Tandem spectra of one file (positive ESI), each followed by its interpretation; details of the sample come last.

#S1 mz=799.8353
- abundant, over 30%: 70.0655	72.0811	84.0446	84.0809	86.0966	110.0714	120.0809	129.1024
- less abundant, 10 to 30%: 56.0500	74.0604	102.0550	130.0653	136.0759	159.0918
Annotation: Fragments with one fitting formula: 159.0918 C10H11N2+, 136.0759 C8H10NO+, 130.0653 C9H8N+, 129.1024 C6H13N2O+, 120.0809 C8H10N+, 110.0714 C5H8N3+, 102.0550 C4H8NO2+, 86.0966 C5H12N+, 84.0809 C5H10N+, 84.0446 C4H6NO+, 74.0604 C3H8NO+, 72.0811 C4H10N+, 70.0655 C4H8N+, 56.0500 C3H6N+. Often a marker: 159.0918 (tryptophan immonium), 136.0759 (tyrosine immonium), 120.0809 (phenylalanine immonium); isomers are possible. No confident formula. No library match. RT = 267 s

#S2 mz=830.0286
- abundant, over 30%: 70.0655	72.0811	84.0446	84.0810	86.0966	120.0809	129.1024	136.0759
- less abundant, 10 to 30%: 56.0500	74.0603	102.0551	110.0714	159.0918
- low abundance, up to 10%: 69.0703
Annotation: Fragments with one fitting formula: 159.0918 C10H11N2+, 136.0759 C8H10NO+, 129.1024 C6H13N2O+, 120.0809 C8H10N+, 110.0714 C5H8N3+, 102.0551 C4H8NO2+, 86.0966 C5H12N+, 84.0810 C5H10N+, 84.0446 C4H6NO+, 74.0603 C3H8NO+, 72.0811 C4H10N+, 70.0655 C4H8N+, 69.0703 C5H9+, 56.0500 C3H6N+. Often a marker: 136.0759 (tyrosine immonium), 120.0809 (phenylalanine immonium), 110.0714 (histidine immonium); isomers are possible. No confident formula. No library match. RT = 267 s

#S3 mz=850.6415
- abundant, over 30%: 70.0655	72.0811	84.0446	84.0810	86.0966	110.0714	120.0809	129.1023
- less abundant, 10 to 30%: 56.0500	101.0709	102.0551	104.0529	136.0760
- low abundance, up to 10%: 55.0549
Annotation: Fragments with one fitting formula: 136.0760 C8H10NO+, 129.1023 C6H13N2O+, 120.0809 C8H10N+, 110.0714 C5H8N3+, 102.0551 C4H8NO2+, 101.0709 C4H9N2O+, 86.0966 C5H12N+, 84.0810 C5H10N+, 84.0446 C4H6NO+, 72.0811 C4H10N+, 70.0655 C4H8N+, 56.0500 C3H6N+, 55.0549 C4H7+. Often a marker: 136.0760 (tyrosine immonium), 120.0809 (phenylalanine immonium), 110.0714 (histidine immonium); isomers are possible. No confident formula. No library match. RT = 264 s

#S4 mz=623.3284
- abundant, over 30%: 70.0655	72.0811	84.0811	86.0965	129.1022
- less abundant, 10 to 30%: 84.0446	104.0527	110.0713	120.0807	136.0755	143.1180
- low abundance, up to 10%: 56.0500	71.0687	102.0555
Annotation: Fragments with one fitting formula: 143.1180 C7H15N2O+, 129.1022 C6H13N2O+, 120.0807 C8H10N+, 110.0713 C5H8N3+, 86.0965 C5H12N+, 84.0811 C5H10N+, 84.0446 C4H6NO+, 72.0811 C4H10N+, 70.0655 C4H8N+. Often a marker: 120.0807 (phenylalanine immonium), 86.0965 (leucine or isoleucine immonium), 84.0811 (lysine or pipecolate immonium); isomers are possible. Tentative formulas, best first: C30H47N4O10+, score 0.08. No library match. RT = 197 s

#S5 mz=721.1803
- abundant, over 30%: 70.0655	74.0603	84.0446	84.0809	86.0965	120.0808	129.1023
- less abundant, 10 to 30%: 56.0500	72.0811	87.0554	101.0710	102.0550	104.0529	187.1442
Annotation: Fragments with one fitting formula: 129.1023 C6H13N2O+, 120.0808 C8H10N+, 102.0550 C4H8NO2+, 101.0710 C4H9N2O+, 87.0554 C3H7N2O+, 86.0965 C5H12N+, 84.0809 C5H10N+, 84.0446 C4H6NO+, 74.0603 C3H8NO+, 72.0811 C4H10N+, 70.0655 C4H8N+, 56.0500 C3H6N+. Often a marker: 120.0808 (phenylalanine immonium), 86.0965 (leucine or isoleucine immonium), 84.0809 (lysine or pipecolate immonium); isomers are possible. No confident formula. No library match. RT = 240 s

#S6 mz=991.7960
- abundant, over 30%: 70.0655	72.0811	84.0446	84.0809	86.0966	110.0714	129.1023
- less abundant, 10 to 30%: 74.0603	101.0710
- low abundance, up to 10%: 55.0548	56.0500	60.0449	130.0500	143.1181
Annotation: Fragments with one fitting formula: 143.1181 C7H15N2O+, 130.0500 C5H8NO3+, 129.1023 C6H13N2O+, 110.0714 C5H8N3+, 101.0710 C4H9N2O+, 86.0966 C5H12N+, 84.0809 C5H10N+, 84.0446 C4H6NO+, 74.0603 C3H8NO+, 72.0811 C4H10N+, 70.0655 C4H8N+, 60.0449 C2H6NO+, 56.0500 C3H6N+, 55.0548 C4H7+. Often a marker: 110.0714 (histidine immonium), 86.0966 (leucine or isoleucine immonium), 84.0809 (lysine or pipecolate immonium); isomers are possible. No confident formula. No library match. RT = 204 s

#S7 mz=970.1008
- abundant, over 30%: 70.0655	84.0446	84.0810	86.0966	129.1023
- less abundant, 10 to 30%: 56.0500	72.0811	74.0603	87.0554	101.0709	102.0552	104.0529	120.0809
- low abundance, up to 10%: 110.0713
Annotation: Fragments with one fitting formula: 129.1023 C6H13N2O+, 120.0809 C8H10N+, 110.0713 C5H8N3+, 102.0552 C4H8NO2+, 101.0709 C4H9N2O+, 87.0554 C3H7N2O+, 86.0966 C5H12N+, 84.0810 C5H10N+, 84.0446 C4H6NO+, 74.0603 C3H8NO+, 72.0811 C4H10N+, 70.0655 C4H8N+, 56.0500 C3H6N+. Often a marker: 120.0809 (phenylalanine immonium), 86.0966 (leucine or isoleucine immonium), 84.0810 (lysine or pipecolate immonium); isomers are possible. No confident formula. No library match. RT = 240 s

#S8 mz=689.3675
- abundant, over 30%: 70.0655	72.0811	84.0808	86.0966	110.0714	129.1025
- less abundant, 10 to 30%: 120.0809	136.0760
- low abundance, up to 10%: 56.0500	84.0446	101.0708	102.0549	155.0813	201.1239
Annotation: Fragments with one fitting formula: 136.0760 C8H10NO+, 129.1025 C6H13N2O+, 120.0809 C8H10N+, 110.0714 C5H8N3+, 102.0549 C4H8NO2+, 101.0708 C4H9N2O+, 86.0966 C5H12N+, 84.0808 C5H10N+, 84.0446 C4H6NO+, 72.0811 C4H10N+, 70.0655 C4H8N+, 56.0500 C3H6N+. Often a marker: 136.0760 (tyrosine immonium), 120.0809 (phenylalanine immonium), 110.0714 (histidine immonium); isomers are possible. No confident formula. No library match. RT = 206 s

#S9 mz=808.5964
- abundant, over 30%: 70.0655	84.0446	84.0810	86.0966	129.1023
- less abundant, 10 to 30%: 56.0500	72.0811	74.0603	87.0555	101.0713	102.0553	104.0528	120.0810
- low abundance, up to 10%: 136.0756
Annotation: Fragments with one fitting formula: 129.1023 C6H13N2O+, 120.0810 C8H10N+, 102.0553 C4H8NO2+, 101.0713 C4H9N2O+, 87.0555 C3H7N2O+, 86.0966 C5H12N+, 84.0810 C5H10N+, 84.0446 C4H6NO+, 74.0603 C3H8NO+, 72.0811 C4H10N+, 70.0655 C4H8N+, 56.0500 C3H6N+. Often a marker: 120.0810 (phenylalanine immonium), 86.0966 (leucine or isoleucine immonium), 84.0810 (lysine or pipecolate immonium); isomers are possible. No confident formula. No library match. RT = 242 s

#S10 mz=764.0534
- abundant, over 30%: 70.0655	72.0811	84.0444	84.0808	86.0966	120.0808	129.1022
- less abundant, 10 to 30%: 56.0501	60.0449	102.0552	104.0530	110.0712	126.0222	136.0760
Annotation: Fragments with one fitting formula: 136.0760 C8H10NO+, 129.1022 C6H13N2O+, 120.0808 C8H10N+, 110.0712 C5H8N3+, 102.0552 C4H8NO2+, 86.0966 C5H12N+, 84.0808 C5H10N+, 84.0444 C4H6NO+, 72.0811 C4H10N+, 70.0655 C4H8N+, 60.0449 C2H6NO+, 56.0501 C3H6N+. Often a marker: 136.0760 (tyrosine immonium), 120.0808 (phenylalanine immonium), 110.0712 (histidine immonium); isomers are possible. No confident formula. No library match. RT = 223 s

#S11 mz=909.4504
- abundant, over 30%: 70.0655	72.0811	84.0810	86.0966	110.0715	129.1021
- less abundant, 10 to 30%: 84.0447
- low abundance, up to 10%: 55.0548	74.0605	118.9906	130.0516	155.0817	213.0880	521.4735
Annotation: Fragments with one fitting formula: 155.0817 C7H11N2O2+, 110.0715 C5H8N3+, 86.0966 C5H12N+, 84.0810 C5H10N+, 84.0447 C4H6NO+, 74.0605 C3H8NO+, 72.0811 C4H10N+, 70.0655 C4H8N+, 55.0548 C4H7+. Often a marker: 110.0715 (histidine immonium), 86.0966 (leucine or isoleucine immonium), 84.0810 (lysine or pipecolate immonium); isomers are possible. No confident formula. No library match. RT = 205 s

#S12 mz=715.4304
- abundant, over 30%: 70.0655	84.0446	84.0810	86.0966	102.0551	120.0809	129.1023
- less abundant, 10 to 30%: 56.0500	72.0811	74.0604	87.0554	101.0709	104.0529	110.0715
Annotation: Fragments with one fitting formula: 129.1023 C6H13N2O+, 120.0809 C8H10N+, 110.0715 C5H8N3+, 102.0551 C4H8NO2+, 101.0709 C4H9N2O+, 87.0554 C3H7N2O+, 86.0966 C5H12N+, 84.0810 C5H10N+, 84.0446 C4H6NO+, 74.0604 C3H8NO+, 72.0811 C4H10N+, 70.0655 C4H8N+, 56.0500 C3H6N+. Often a marker: 120.0809 (phenylalanine immonium), 86.0966 (leucine or isoleucine immonium), 84.0810 (lysine or pipecolate immonium); isomers are possible. No confident formula. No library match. RT = 244 s

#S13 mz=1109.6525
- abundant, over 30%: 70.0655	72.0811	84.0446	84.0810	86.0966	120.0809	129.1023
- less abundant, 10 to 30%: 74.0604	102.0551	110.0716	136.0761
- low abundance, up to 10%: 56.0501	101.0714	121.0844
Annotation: Fragments with one fitting formula: 136.0761 C8H10NO+, 129.1023 C6H13N2O+, 120.0809 C8H10N+, 110.0716 C5H8N3+, 102.0551 C4H8NO2+, 101.0714 C4H9N2O+, 86.0966 C5H12N+, 84.0810 C5H10N+, 84.0446 C4H6NO+, 74.0604 C3H8NO+, 72.0811 C4H10N+, 70.0655 C4H8N+, 56.0501 C3H6N+. Often a marker: 136.0761 (tyrosine immonium), 120.0809 (phenylalanine immonium), 110.0716 (histidine immonium); isomers are possible. No confident formula. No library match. RT = 271 s

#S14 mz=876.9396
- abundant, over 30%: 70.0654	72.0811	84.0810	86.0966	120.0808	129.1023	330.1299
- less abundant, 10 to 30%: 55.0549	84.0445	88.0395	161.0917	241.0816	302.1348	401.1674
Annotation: Fragments with one fitting formula: 161.0917 C6H13N2O3+, 129.1023 C6H13N2O+, 120.0808 C8H10N+, 88.0395 C3H6NO2+, 86.0966 C5H12N+, 84.0810 C5H10N+, 84.0445 C4H6NO+, 72.0811 C4H10N+, 70.0654 C4H8N+, 55.0549 C4H7+. Often a marker: 120.0808 (phenylalanine immonium), 86.0966 (leucine or isoleucine immonium), 84.0810 (lysine or pipecolate immonium); isomers are possible. No confident formula. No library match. RT = 258 s

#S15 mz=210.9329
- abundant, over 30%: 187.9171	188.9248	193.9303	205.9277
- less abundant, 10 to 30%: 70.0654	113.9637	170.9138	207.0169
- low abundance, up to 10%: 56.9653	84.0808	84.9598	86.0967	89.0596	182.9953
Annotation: Likely inorganic or metal-containing ion. Estimated probability 0.80. RT = 42 s
